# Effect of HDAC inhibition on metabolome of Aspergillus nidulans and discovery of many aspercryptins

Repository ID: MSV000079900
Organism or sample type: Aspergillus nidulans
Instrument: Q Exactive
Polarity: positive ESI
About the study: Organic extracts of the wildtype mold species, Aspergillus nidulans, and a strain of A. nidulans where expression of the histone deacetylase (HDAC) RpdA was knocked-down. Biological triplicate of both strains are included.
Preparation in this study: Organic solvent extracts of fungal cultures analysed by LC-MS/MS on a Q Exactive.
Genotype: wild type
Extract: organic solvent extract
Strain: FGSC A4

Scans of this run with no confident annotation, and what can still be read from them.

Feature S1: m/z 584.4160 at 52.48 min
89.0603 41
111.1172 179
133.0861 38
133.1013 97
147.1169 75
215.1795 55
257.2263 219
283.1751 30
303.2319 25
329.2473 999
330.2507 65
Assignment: Best ion formula, uncertain: C32H58NO8+. Much of the strong signal is not assigned to this ion.

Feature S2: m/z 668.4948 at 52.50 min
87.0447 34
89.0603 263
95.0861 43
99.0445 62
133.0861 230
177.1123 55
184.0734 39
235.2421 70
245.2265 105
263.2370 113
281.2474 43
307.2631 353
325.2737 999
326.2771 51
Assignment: Ion C34H70NO11+, likely [M+NH4]+ of C34H66O11; structure open. Confidence 0.90.
Peaks: m/z 89.0603 C4H9O2+ | m/z 95.0861 C7H11+ | m/z 99.0445 C5H7O2+ | m/z 133.0861 C6H13O3+ | m/z 177.1123 C8H17O4+ | m/z 235.2421 C17H31+ | m/z 245.2265 C18H29+ | m/z 263.2370 C18H31O+ | m/z 281.2474 C18H33O2+ | m/z 307.2631 C20H35O2+ | m/z 325.2737 C20H37O3+

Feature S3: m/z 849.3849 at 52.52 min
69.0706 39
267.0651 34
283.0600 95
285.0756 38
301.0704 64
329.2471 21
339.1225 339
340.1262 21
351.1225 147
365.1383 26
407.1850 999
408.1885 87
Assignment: Best ion formula, uncertain: C50H57O12+. Confidence 0.79.
Peaks: m/z 283.0600 C16H11O5+ | m/z 301.0704 C16H13O6+ | m/z 339.1225 C20H19O5+ | m/z 351.1225 C21H19O5+ | m/z 407.1850 C25H27O5+

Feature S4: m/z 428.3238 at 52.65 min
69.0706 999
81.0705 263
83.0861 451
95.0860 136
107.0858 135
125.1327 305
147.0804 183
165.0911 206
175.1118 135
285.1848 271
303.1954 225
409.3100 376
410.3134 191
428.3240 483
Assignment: Best ion formula, uncertain: C20H46NO8+. The call may need more than this one scan. Confidence 0.55.
Peaks: m/z 69.0706 C5H9+ | m/z 81.0705 C6H9+ | m/z 83.0861 C6H11+ | m/z 95.0860 C7H11+ | m/z 107.0858 C8H11+ | m/z 125.1327 C9H17+ | m/z 147.0804 C10H11O+ | m/z 165.0911 C10H13O2+ | m/z 175.1118 C12H15O+ | m/z 410.3134 C20H44NO7+ loss of H2O | m/z 428.3240 precursor

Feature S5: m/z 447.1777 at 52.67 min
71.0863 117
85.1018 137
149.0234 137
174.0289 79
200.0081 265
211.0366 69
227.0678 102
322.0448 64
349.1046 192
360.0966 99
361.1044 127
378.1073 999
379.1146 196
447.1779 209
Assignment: Tentatively arugosin A (hydroxy-aldehyde form), CC(C)=CCOc1c(C)cc(O)c(C(=O)c2c(O)ccc(CC=C(C)C)c2O)c1C=O or a related isomer (C25H28O6, [M+Na]+). Confidence 0.51.
Chance of each structure for C25H28O6 [M+Na]+: arugosin A (hydroxy-aldehyde form), CC(C)=CCOc1c(C)cc(O)c(C(=O)c2c(O)ccc(CC=C(C)C)c2O)c1C=O 41% | arugosin A (lactol form), CC(C)=CCOc1c(C)cc(O)c2c1C(O)Oc1ccc(CC=C(C)C)c(O)c1C2=O 3% | arugosin B, CC(C)=CCOc1c(C)cc(O)c2c1C(O)Oc1c(CC=C(C)C)ccc(O)c1C2=O 3% | Varioxiranol I, CC(C)=CCOc1c(C)cc(O)c2c1C(O)c1c(O)ccc(CC=C(C)C)c1OC2=O 3% | something else 50%
Peaks: m/z 71.0863 C5H11+ | m/z 85.1018 C6H13+ | m/z 149.0234 C8H5O3+ | m/z 200.0081 C9H5NaO4+• | m/z 211.0366 C11H8NaO3+ | m/z 227.0678 C12H12NaO3+ | m/z 349.1046 C19H18NaO5+ loss of C6H10O | m/z 361.1044 C20H18NaO5+ loss of C5H10O | m/z 378.1073 C20H19NaO6+• | m/z 379.1146 C20H20NaO6+ loss of C5H8 | m/z 447.1779 precursor

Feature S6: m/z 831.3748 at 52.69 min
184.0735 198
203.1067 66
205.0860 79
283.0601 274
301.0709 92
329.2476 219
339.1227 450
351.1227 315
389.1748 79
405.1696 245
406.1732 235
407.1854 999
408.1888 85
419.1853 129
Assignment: Unknown.

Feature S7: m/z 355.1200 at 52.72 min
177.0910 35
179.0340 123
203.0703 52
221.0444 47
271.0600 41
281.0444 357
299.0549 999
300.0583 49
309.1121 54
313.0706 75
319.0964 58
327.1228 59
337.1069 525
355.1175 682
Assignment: Likely metal adduct ion. Confidence 0.54.

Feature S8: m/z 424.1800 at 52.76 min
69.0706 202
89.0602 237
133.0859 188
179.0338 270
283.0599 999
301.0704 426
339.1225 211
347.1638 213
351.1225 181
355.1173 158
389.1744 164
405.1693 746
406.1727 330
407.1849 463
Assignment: Likely metal adduct ion. Confidence 0.50.

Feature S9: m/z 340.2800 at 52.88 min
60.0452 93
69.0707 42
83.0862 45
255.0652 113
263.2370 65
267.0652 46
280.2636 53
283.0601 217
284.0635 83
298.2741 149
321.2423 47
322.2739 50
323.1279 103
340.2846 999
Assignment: Fragments with one fitting formula: 83.0862 C6H11+, 69.0707 C5H9+, 60.0452 C2H6NO+.

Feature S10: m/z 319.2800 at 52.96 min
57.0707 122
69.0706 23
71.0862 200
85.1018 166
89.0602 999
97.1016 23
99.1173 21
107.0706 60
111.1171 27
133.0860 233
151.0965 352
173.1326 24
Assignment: Fragments with one fitting formula: 107.0706 C4H11O3+, 89.0602 C4H9O2+, 85.1018 C6H13+, 71.0862 C5H11+, 57.0707 C4H9+. Possible markers: 89.0602 (polyethylene glycol unit).

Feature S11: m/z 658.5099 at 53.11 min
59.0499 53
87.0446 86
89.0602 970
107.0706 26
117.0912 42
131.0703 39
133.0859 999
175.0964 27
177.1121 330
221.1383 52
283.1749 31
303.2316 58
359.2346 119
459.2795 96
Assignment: Ion C33H72NO11+, likely [M+NH4]+ of C33H68O11; structure open. Likely class: Organooxygen compounds. Confidence 0.76.
Chance of each structure for C33H68O11 [M+NH4]+: C13-Alcohol-10-ethoxylate, CCCCCCCCCCCCCOCCOCCOCCOCCOCCOCCOCCOCCOCCOCCO 23% | CCCCCCCCCCCC(C)OCCOCCOCCOCCOCCOCCOCCOCCOCCOCCO 20% | CC(C)CCCCCCCCCCOCCOCCOCCOCCOCCOCCOCCOCCOCCOCCO 5% | something else 52%
Peaks: m/z 59.0499 C3H7O+ | m/z 87.0446 C4H7O2+ | m/z 89.0602 C4H9O2+ | m/z 117.0912 C6H13O2+ | m/z 133.0859 C6H13O3+ | m/z 177.1121 C8H17O4+ | m/z 221.1383 C10H21O5+ | m/z 303.2316 C20H31O2+ | m/z 459.2795 C20H43O11+ loss of C13H29N

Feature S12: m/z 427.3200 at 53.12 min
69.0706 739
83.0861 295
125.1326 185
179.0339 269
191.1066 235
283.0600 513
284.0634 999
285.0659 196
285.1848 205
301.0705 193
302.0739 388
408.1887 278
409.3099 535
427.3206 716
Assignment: Ion formula C28H43O3+; adduct and structure open. This scan alone may not settle the call.

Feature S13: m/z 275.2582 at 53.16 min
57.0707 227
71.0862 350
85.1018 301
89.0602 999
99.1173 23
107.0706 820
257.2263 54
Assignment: Likely 2-(2-dodecoxyethoxy)ethanol, CCCCCCCCCCCCOCCOCCO or a close isomer (C16H34O3, [M+H]+). Likely class: Organooxygen compounds. Confidence 0.76.
Chance of each structure for C16H34O3 [M+H]+: 2-(2-dodecoxyethoxy)ethanol, CCCCCCCCCCCCOCCOCCO 76% | something else 24%
Peaks: m/z 57.0707 C4H9+ | m/z 71.0862 C5H11+ | m/z 85.1018 C6H13+ loss of C10H22O3 | m/z 107.0706 C4H11O3+ loss of C12H24

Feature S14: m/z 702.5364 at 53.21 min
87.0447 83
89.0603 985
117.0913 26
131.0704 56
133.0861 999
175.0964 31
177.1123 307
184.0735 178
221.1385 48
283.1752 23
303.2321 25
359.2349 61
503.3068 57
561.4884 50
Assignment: Best ion formula, uncertain: C35H76NO12+. Confidence 0.58.
Chance of each structure for C35H72O12 [M+NH4]+: CCCCCCCCCCCCCOCCOCCOCCOCCOCCOCCOCCOCCOCCOCCOCCO 41% | something else 59%
Peaks: m/z 87.0447 C4H7O2+ | m/z 89.0603 C4H9O2+ | m/z 131.0704 C6H11O3+ | m/z 133.0861 C6H13O3+ | m/z 177.1123 C8H17O4+ | m/z 184.0735 C9H12O4+• | m/z 221.1385 C10H21O5+ | m/z 503.3068 C22H47O12+ loss of C13H29N

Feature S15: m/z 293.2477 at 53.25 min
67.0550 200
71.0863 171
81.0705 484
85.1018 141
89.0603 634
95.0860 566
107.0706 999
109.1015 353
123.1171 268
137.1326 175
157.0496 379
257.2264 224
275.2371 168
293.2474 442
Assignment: Ion C19H33O2+, likely [M+H]+ of C19H32O2; structure open. Confidence 0.83.
Peaks: m/z 67.0550 C5H7+ | m/z 71.0863 C5H11+ | m/z 81.0705 C6H9+ | m/z 85.1018 C6H13+ | m/z 95.0860 C7H11+ loss of C12H22O2 | m/z 109.1015 C8H13+ loss of C11H20O2 | m/z 123.1171 C9H15+ loss of C10H18O2 | m/z 137.1326 C10H17+ loss of C9H16O2 | m/z 257.2264 C19H29+ loss of 2 H2O | m/z 275.2371 C19H31O+ loss of H2O | m/z 293.2474 precursor

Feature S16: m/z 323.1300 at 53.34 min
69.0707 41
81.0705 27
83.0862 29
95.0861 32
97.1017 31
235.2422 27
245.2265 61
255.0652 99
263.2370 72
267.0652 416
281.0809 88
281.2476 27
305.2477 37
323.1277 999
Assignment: Best ion formula, uncertain: C20H19O4+. Confidence 0.79.
Peaks: m/z 69.0707 C5H9+ | m/z 81.0705 C6H9+ | m/z 83.0862 C6H11+ | m/z 95.0861 C7H11+ | m/z 255.0652 C15H11O4+ loss of C5H8 | m/z 267.0652 C16H11O4+ loss of C4H8 | m/z 281.0809 C17H13O4+ loss of C3H6 | m/z 323.1277 precursor

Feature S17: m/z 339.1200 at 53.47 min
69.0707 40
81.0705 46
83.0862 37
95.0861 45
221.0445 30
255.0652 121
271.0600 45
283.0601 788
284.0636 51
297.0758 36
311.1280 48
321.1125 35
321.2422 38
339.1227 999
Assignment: Fragments with one fitting formula: 95.0861 C7H11+, 81.0705 C6H9+, 69.0707 C5H9+.

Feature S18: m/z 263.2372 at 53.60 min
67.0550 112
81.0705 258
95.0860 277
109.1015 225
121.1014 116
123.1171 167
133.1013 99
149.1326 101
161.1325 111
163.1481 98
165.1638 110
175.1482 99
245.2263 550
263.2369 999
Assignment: Ion formula C18H31O+; adduct and structure open. Likely class: Fatty Acyls. Confidence 1.00.
Peaks: m/z 67.0550 C5H7+ loss of C13H24O | m/z 81.0705 C6H9+ loss of C12H22O | m/z 95.0860 C7H11+ loss of C11H20O | m/z 109.1015 C8H13+ loss of C10H18O | m/z 121.1014 C9H13+ loss of C9H18O | m/z 123.1171 C9H15+ loss of C9H16O | m/z 133.1013 C10H13+ loss of C8H18O | m/z 149.1326 C11H17+ loss of C7H14O | m/z 161.1325 C12H17+ loss of C6H14O | m/z 163.1481 C12H19+ loss of C6H12O | m/z 165.1638 C12H21+ loss of C6H10O | m/z 175.1482 C13H19+ loss of C5H12O | m/z 245.2263 C18H29+ loss of H2O | m/z 263.2369 precursor

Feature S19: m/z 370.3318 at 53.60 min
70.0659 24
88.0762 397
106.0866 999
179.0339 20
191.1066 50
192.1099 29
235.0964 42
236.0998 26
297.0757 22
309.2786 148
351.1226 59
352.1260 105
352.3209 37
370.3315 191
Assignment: Likely the lipid FA 18:1 amide of diethanolamine (C22H43NO3, [M+H]+). Confidence 0.89.
Peaks: m/z 88.0762 C4H10NO+ | m/z 106.0866 C4H12NO2+ | m/z 309.2786 C20H37O2+ loss of C2H7NO | m/z 370.3315 precursor

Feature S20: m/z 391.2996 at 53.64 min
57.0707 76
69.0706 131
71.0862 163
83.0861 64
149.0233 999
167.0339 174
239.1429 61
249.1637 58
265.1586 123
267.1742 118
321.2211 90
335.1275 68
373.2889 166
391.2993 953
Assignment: Best ion formula, uncertain: C28H39O+. Another ion of the same compound would help confirm this.

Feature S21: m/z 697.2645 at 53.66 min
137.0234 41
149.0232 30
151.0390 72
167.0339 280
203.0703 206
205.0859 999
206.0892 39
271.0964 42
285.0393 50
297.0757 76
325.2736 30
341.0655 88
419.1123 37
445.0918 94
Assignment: Ranked ion formulas (unconfirmed): C40H41O11+ (96% of fragment height). Top candidate: [M+H]+ of C40H40O11. Under C40H41O11+: main product ions: 445.0918 C25H17O8+, 341.0655 C18H13O7+, 297.0757 C17H13O5+, 285.0393 C15H9O6+, 271.0964 C16H15O4+, 205.0859 C12H13O3+, 203.0703 C12H11O3+, 167.0339 C8H7O4+, 151.0390 C8H7O3+, 137.0234 C7H5O3+.

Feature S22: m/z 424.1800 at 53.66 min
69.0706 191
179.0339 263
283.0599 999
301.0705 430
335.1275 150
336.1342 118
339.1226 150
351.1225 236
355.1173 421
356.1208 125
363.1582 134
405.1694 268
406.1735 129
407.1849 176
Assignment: Likely metal adduct ion. Confidence 0.50.

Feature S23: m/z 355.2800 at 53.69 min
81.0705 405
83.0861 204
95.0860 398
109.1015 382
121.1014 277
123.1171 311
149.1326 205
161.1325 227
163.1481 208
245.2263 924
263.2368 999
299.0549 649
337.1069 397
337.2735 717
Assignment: Fragments with one fitting formula: 149.1326 C11H17+, 123.1171 C9H15+, 121.1014 C9H13+, 109.1015 C8H13+, 95.0860 C7H11+, 83.0861 C6H11+, 81.0705 C6H9+.

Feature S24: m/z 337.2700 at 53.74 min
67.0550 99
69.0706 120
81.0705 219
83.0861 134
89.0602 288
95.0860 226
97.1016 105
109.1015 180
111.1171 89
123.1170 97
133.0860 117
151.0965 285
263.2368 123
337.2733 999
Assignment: Ranked ion formulas (unconfirmed): C16H37N2O5+ (91% of fragment height). Fragments with one fitting formula: 123.1170 C9H15+, 111.1171 C8H15+, 109.1015 C8H13+, 97.1016 C7H13+, 95.0860 C7H11+, 89.0602 C4H9O2+, 83.0861 C6H11+, 81.0705 C6H9+, 69.0706 C5H9+, 67.0550 C5H7+. Possible markers: 89.0602 (polyethylene glycol unit).

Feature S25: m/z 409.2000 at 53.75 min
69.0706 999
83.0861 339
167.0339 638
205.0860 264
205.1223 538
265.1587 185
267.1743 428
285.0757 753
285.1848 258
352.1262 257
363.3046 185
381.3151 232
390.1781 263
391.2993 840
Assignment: Fragments with one fitting formula: 83.0861 C6H11+, 69.0706 C5H9+.

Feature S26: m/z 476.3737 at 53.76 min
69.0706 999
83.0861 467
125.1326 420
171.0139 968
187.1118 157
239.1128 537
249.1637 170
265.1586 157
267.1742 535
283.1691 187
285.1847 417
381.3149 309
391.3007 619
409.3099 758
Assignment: Best ion formula, uncertain: C29H50NO4+. Confidence 0.88.
Peaks: m/z 69.0706 C5H9+ | m/z 83.0861 C6H11+ | m/z 125.1326 C9H17+ | m/z 187.1118 C13H15O+ | m/z 249.1637 C19H21+ | m/z 381.3149 C27H41O+ loss of C2H9NO3 | m/z 391.3007 C28H39O+ loss of CH11NO3 | m/z 409.3099 C28H41O2+ loss of CH9NO2

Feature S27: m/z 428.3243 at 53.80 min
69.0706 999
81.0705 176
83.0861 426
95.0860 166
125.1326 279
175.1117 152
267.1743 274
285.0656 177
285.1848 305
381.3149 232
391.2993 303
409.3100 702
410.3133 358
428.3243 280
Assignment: Best ion formula, uncertain: C28H43O3+. What was isolated is the M+1 isotope of that ion. Confidence 0.81.

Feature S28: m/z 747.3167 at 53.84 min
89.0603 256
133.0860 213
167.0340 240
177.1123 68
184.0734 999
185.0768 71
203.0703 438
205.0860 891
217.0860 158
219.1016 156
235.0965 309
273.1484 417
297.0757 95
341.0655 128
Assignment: Ranked ion formulas (unconfirmed): C45H47O10+ (97% of fragment height). Fragments with one fitting formula: 89.0603 C4H9O2+. Possible markers: 89.0603 (polyethylene glycol unit).

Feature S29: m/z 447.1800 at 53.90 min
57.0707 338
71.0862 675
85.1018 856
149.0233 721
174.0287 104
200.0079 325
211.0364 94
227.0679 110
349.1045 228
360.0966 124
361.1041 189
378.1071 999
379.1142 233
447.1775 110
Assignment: Best ion formula, uncertain: C25H28NaO6+. Another ion of the same compound would help confirm this. Confidence 0.59.
Peaks: m/z 57.0707 C4H9+ | m/z 71.0862 C5H11+ | m/z 85.1018 C6H13+ | m/z 149.0233 C8H5O3+ | m/z 174.0287 C8H7NaO3+• | m/z 200.0079 C9H5NaO4+• | m/z 211.0364 C11H8NaO3+ | m/z 227.0679 C12H12NaO3+ | m/z 349.1045 C19H18NaO5+ loss of C6H10O | m/z 360.0966 C20H17NaO5+• | m/z 361.1041 C20H18NaO5+ loss of C5H10O | m/z 378.1071 C20H19NaO6+• | m/z 447.1775 precursor
